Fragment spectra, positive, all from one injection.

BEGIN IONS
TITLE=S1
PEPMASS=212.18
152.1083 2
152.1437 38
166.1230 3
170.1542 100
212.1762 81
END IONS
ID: Not annotated. It comes off at 311 s.

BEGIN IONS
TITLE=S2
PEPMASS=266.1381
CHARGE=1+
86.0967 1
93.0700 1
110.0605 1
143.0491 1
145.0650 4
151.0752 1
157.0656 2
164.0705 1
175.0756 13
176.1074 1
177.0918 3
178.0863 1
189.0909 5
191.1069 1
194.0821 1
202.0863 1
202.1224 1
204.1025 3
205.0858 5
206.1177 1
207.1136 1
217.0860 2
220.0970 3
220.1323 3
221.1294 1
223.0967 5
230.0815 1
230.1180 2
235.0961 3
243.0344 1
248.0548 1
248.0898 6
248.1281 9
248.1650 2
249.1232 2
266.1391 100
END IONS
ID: Low-mass fragments fit 110.0605 C6H8NO+, 86.0967 C5H12N+. It comes off at 123 s.

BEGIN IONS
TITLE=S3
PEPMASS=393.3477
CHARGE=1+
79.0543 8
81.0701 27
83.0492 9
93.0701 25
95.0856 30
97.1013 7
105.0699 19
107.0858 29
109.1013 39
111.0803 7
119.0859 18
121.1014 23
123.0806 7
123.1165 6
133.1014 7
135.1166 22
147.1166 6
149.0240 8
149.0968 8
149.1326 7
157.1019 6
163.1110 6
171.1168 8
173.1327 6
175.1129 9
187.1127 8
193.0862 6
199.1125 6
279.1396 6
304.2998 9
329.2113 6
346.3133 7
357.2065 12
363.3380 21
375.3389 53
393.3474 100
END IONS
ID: Low-mass fragments fit 173.1327 C13H17+, 171.1168 C13H15+, 149.1326 C11H17+, 147.1166 C11H15+, 135.1166 C10H15+, 133.1014 C10H13+, 123.1165 C9H15+, 123.0806 C8H11O+, 121.1014 C9H13+, 119.0859 C9H11+, 111.0803 C7H11O+, 109.1013 C8H13+, 107.0858 C8H11+, 105.0699 C8H9+, 97.1013 C7H13+, 95.0856 C7H11+, 93.0701 C7H9+, 83.0492 C5H7O+, 81.0701 C6H9+, 79.0543 C6H7+. It comes off at 570 s.

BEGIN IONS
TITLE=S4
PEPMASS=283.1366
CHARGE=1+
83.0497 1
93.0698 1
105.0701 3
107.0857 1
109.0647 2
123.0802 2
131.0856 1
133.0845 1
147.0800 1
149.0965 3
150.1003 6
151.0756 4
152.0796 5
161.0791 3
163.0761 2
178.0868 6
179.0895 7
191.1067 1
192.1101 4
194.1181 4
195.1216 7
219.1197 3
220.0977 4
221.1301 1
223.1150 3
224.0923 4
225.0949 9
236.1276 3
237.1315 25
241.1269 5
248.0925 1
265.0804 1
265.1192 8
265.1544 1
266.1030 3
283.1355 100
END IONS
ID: Low-mass fragments fit 151.0756 C9H11O2+, 149.0965 C10H13O+, 131.0856 C10H11+, 123.0802 C8H11O+, 109.0647 C7H9O+, 105.0701 C8H9+. It comes off at 112 s.

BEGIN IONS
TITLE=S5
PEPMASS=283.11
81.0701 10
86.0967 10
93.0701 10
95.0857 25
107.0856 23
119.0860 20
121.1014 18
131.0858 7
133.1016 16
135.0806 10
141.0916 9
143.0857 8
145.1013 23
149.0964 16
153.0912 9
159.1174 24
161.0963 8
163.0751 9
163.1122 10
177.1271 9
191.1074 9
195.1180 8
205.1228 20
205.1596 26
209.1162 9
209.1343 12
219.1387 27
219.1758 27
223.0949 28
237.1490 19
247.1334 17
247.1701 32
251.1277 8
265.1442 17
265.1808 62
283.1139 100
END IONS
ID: Low-mass fragments fit 163.1122 C11H15O+, 159.1174 C12H15+, 153.0912 C9H13O2+, 149.0964 C10H13O+, 143.0857 C11H11+, 141.0916 C8H13O2+, 135.0806 C9H11O+, 133.1016 C10H13+, 131.0858 C10H11+, 121.1014 C9H13+, 119.0860 C9H11+, 107.0856 C8H11+, 95.0857 C7H11+, 93.0701 C7H9+, 86.0967 C5H12N+, 81.0701 C6H9+. It comes off at 455 s.

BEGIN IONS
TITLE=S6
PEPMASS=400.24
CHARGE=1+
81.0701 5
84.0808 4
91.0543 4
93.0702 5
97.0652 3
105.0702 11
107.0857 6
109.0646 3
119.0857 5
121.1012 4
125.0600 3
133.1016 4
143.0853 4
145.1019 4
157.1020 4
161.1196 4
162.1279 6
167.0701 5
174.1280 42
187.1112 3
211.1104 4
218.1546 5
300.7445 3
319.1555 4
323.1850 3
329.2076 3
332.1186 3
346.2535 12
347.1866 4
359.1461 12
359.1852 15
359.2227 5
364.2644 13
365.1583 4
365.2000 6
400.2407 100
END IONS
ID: Low-mass fragments fit 174.1280 C12H16N+, 162.1279 C11H16N+, 143.0853 C11H11+, 133.1016 C10H13+, 125.0600 C7H9O2+, 121.1012 C9H13+, 119.0857 C9H11+, 109.0646 C7H9O+, 107.0857 C8H11+, 105.0702 C8H9+, 97.0652 C6H9O+, 93.0702 C7H9+, 91.0543 C7H7+, 84.0808 C5H10N+, 81.0701 C6H9+. It comes off at 444 s.

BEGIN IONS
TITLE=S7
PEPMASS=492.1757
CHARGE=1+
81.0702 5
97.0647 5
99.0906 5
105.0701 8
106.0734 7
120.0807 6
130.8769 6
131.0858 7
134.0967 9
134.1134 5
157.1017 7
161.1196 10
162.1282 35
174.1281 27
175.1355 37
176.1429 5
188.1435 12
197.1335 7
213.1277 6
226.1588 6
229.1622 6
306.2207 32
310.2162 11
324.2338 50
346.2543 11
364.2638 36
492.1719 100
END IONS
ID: Low-mass fragments fit 174.1281 C12H16N+, 162.1282 C11H16N+, 134.0967 C9H12N+, 131.0858 C10H11+, 120.0807 C8H10N+, 105.0701 C8H9+, 97.0647 C6H9O+, 81.0702 C6H9+. It comes off at 480 s.

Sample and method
Source given for the study: environmental samples
Acquired on: Q Exactive
Preparation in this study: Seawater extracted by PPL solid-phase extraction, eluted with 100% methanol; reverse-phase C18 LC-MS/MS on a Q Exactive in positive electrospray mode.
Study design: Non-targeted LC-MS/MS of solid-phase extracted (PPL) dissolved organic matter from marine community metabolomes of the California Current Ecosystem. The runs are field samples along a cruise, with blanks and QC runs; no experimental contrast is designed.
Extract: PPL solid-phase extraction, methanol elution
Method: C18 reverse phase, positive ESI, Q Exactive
Material: seawater dissolved organic matter
Data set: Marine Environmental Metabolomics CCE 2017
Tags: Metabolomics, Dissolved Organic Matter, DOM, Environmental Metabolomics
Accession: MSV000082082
